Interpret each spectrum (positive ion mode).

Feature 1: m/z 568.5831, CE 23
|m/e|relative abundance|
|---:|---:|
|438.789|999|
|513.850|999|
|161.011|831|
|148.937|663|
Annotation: Reads as inorganic or metal-containing ion. RT = 1.3 min

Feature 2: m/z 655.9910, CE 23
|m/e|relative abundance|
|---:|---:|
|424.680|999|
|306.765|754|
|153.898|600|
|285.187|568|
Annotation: Reads as inorganic or metal-containing ion. RT = 1.4 min

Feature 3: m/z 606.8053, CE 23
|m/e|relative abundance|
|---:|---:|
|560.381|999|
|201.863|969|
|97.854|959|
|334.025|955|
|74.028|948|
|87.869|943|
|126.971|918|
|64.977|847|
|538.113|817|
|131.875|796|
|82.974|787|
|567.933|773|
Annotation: Reads as inorganic or metal-containing ion. RT = 1.4 min

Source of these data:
Organism: Homo sapiens
MS platform: Thermo Orbitrap Exploris 240
Treatment: HCMV infection (TB40/E-GFP)
Strain: HFF-hTERT fibroblasts
Time: 72 hours post infection
Material: cultured fibroblast cells
Run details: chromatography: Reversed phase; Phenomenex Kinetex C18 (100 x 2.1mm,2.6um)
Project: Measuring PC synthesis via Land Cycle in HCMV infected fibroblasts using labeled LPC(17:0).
